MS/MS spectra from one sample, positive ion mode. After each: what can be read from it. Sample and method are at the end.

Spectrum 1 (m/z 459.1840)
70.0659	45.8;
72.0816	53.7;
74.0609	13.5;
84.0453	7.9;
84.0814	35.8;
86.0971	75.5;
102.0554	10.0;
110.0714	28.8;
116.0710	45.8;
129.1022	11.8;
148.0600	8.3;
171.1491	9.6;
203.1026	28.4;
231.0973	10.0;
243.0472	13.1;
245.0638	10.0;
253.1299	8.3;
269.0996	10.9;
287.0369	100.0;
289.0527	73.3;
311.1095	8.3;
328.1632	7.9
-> Low-mass fragments fit 129.1022 C6H13N2O+, 116.0710 C5H10NO2+, 110.0714 C5H8N3+, 102.0554 C4H8NO2+, 86.0971 C5H12N+, 84.0814 C5H10N+. Energy setting: 27.5.

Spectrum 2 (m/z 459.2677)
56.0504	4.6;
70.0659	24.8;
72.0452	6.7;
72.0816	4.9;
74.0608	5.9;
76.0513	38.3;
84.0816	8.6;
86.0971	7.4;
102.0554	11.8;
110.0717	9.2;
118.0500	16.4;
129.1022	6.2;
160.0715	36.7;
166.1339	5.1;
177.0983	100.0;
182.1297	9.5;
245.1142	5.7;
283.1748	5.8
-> Low-mass fragments fit 166.1339 C9H16N3+, 129.1022 C6H13N2O+, 118.0500 C4H8NO3+, 110.0717 C5H8N3+, 102.0554 C4H8NO2+, 86.0971 C5H12N+. Energy setting: 27.5.

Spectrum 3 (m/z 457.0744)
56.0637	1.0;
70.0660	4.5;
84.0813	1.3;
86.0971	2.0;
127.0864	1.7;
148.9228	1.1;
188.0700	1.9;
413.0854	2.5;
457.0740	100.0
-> Mass differences fit CO2 to 413.0854. Low-mass fragments fit 127.0864 C6H11N2O+, 86.0971 C5H12N+, 84.0813 C5H10N+. Energy setting: 27.5.

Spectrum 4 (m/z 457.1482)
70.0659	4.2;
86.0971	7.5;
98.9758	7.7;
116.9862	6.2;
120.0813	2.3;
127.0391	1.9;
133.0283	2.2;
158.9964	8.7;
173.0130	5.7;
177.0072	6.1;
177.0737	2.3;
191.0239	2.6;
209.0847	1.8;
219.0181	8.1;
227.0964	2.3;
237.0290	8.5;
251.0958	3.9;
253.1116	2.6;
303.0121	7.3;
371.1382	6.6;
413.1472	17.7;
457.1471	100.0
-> Low-mass fragments fit 127.0391 C6H7O3+, 120.0813 C8H10N+, 86.0971 C5H12N+. Energy setting: 27.5.

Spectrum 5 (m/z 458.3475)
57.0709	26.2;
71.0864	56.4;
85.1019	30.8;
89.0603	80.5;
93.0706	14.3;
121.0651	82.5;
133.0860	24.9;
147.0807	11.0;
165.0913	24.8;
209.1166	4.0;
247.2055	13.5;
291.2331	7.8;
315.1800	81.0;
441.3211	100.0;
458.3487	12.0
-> [M+NH4]+ of C25H44O6; a weak lead is CCCCCCC(C)(C)c1ccc(OCCOCCOCCOCCOCCO)cc1 or something close to it. Confidence 0.52. Energy setting: 27.5.
Candidates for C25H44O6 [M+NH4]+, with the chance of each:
  CCCCCCC(C)(C)c1ccc(OCCOCCOCCOCCOCCO)cc1 (0.40)
  CCCCCCCCCc1ccc(OCCOCCOCCOCCOCCO)cc1 (0.12)
  CCC(C)CCC(CC)c1ccc(OCCOCCOCCOCCOCCO)cc1 (0.03)
  other (0.45)
Peak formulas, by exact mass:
  57.0709 C4H9+
  71.0864 C5H11+
  85.1019 C6H13+
  93.0706 C7H9+
  121.0651 C8H9O+
  147.0807 C10H11O+
  165.0913 C10H13O2+
  209.1166 C12H17O3+
  247.2055 C17H27O+
  315.1800 C16H27O6+ (loss of C9H21N)
  441.3211 C25H45O6+ (loss of NH3)
  458.3487 precursor

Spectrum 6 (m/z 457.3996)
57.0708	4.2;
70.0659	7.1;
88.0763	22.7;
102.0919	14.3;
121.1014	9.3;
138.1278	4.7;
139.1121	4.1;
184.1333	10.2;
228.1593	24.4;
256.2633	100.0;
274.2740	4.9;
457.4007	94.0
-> Formula candidates: C26H53N2O4+ 0.61. Top candidate: [M+H]+ of C26H52N2O4. Assuming C26H53N2O4+: main product ions: 274.2740 C16H36NO2+, 256.2633 C16H34NO+, 228.1593 C12H22NO3+, 184.1333 C10H18NO2+, 139.1121 C9H15O+, 138.1278 C9H16N+, 121.1014 C9H13+, 102.0919 C5H12NO+, 88.0763 C4H10NO+, 70.0659 C4H8N+, 57.0708 C4H9+. Energy setting: 27.5.

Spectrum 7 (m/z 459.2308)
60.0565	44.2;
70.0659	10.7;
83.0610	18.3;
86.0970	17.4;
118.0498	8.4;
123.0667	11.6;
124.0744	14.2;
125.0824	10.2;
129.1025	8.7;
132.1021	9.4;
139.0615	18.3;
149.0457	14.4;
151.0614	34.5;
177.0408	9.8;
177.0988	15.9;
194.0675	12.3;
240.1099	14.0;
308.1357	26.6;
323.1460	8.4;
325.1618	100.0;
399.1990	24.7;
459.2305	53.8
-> Low-mass fragments fit 151.0614 C6H7N4O+, 149.0457 C6H5N4O+, 139.0615 C5H7N4O+, 132.1021 C6H14NO2+, 129.1025 C6H13N2O+, 125.0824 C5H9N4+, 123.0667 C5H7N4+, 118.0498 C4H8NO3+, 86.0970 C5H12N+, 83.0610 C4H7N2+. Energy setting: 27.5.

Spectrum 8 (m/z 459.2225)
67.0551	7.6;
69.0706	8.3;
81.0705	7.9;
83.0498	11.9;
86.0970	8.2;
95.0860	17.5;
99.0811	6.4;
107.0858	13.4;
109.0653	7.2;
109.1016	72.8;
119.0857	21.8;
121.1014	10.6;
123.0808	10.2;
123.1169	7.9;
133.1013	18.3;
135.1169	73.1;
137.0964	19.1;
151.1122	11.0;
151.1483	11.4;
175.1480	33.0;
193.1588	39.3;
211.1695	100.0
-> [M+H]+ of C22H34O10; a weak lead is CC1=CC(=O)CC(C)(C)C1CCC(C)OC1OC(COC(=O)CC(=O)O)C(O)C(O)C1O or something close to it. Likely class: Fatty Acyls. Confidence 0.69. Energy setting: 27.5.
Candidates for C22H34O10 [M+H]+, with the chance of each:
  CC1=CC(=O)CC(C)(C)C1CCC(C)OC1OC(COC(=O)CC(=O)O)C(O)C(O)C1O (0.69)
  other (0.31)
Peak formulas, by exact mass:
  67.0551 C5H7+
  69.0706 C5H9+
  81.0705 C6H9+
  83.0498 C5H7O+
  95.0860 C7H11+
  99.0811 C6H11O+
  107.0858 C8H11+
  109.0653 C7H9O+
  109.1016 C8H13+
  119.0857 C9H11+
  121.1014 C9H13+
  123.0808 C8H11O+
  123.1169 C9H15+
  133.1013 C10H13+
  135.1169 C10H15+
  137.0964 C9H13O+
  151.1122 C10H15O+
  151.1483 C11H19+
  175.1480 C13H19+
  193.1588 C13H21O+
  211.1695 C13H23O2+

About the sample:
Species named by the depositors: Astragalus membranaceus
MS platform: Q Exactive
Dataset: Reference metabolome of Astragalus membranaceus, several tissues, redundant spectra removed
